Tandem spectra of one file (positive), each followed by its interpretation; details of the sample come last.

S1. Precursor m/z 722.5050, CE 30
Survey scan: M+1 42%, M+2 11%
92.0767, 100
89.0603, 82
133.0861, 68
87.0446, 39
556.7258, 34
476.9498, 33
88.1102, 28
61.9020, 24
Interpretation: Best ion formula, uncertain: C37H72NO12+. Some main peaks are unassigned, so the spectrum may be mixed. tR 6.8 min.

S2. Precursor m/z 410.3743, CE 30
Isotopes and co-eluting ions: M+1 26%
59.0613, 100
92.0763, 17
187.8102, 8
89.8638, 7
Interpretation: Best ion formula, uncertain: C22H50NO5+. What was isolated is the M+2 isotope of that ion. tR 6.9 min.

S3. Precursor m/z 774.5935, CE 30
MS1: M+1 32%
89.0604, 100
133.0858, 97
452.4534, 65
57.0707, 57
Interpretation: [M+NH4]+ of C39H80O13; a weak lead is CCCCCCCCCCCCCCCOCCOCCOCCOCCOCCOCCOCCOCCOCCOCCOCCOCCO or something close to it. tR 6.9 min.
Peak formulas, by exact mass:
- 133.0858 C6H13O3+
- 89.0604 C4H9O2+
- 57.0707 C4H9+
Candidates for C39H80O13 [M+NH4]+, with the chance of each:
- 26% CCCCCCCCCCCCCCCOCCOCCOCCOCCOCCOCCOCCOCCOCCOCCOCCOCCO
- 4% CCCCCCCCOCCOCCOCCOCCOCCOCCOCCOCCOCCOCCOCCOCCOCCCCCCC
- 70% none of these

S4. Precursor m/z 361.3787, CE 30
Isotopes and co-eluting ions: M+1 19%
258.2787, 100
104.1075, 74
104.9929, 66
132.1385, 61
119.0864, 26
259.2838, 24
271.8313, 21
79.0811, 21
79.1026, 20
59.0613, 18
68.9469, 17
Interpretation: Low-mass fragments fit 132.1385 C7H18NO+, 119.0864 C9H11+, 104.1075 C5H14NO+, 59.0613 C2H7N2+. Formula: undetermined. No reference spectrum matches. tR 6.8 min.

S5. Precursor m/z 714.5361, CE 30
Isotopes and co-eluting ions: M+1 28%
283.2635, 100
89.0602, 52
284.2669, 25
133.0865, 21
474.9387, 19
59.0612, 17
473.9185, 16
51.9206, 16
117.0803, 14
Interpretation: Low-mass fragments fit 133.0865 C6H13O3+, 89.0602 C4H9O2+, 59.0612 C2H7N2+. Formula: undetermined. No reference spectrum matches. tR 6.9 min.

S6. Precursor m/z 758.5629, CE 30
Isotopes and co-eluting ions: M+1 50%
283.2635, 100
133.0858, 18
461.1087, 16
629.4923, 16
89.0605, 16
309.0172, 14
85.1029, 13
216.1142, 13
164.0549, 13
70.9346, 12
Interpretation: Best ion formula, uncertain: C38H80NO13+. The call may need more than this one scan. tR 6.8 min.
Peak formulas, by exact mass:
- 283.2635 C18H35O2+
- 133.0858 C6H13O3+
- 89.0605 C4H9O2+
Candidates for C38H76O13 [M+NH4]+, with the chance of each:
- 46% CCCCCCCCCCCCCCCCOCCOCCOCCOCCOCCOCCOCCOCCOCCOCCOCC(=O)O
- 54% none of these

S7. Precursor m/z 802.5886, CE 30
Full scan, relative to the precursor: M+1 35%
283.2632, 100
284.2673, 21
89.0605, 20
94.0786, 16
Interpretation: Likely CCCCCCCCCCCCCCCC(=O)OCCOCCOCCOCCOCCOCCOCCOCCOCCOCCOCCOCCO or a close isomer (C40H80O14, [M+NH4]+). Likely class: Fatty Acyls. tR 6.8 min.
Peak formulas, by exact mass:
- 283.2632 C18H35O2+
- 89.0605 C4H9O2+
Candidates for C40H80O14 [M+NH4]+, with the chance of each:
- 71% CCCCCCCCCCCCCCCC(=O)OCCOCCOCCOCCOCCOCCOCCOCCOCCOCCOCCOCCO
- 29% none of these

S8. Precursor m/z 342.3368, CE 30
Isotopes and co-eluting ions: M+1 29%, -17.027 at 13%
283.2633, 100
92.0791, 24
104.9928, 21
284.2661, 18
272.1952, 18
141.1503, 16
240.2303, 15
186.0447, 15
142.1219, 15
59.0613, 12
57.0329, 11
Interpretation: Best ion formula, uncertain: C21H44NO2+. tR 6.9 min.

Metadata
Source: Homo sapiens
MS platform: Thermo Q Exactive Orbitrap
Material: cultured cells
Genotype: IFITM3 overexpression
Strain: THP1
Sample metadata: group: THP1 Oe-IFITM3; chromatography: Reversed phase; ACQUITY UPLC HSS T3 (150 x 2.1mm,1.8um)
Study: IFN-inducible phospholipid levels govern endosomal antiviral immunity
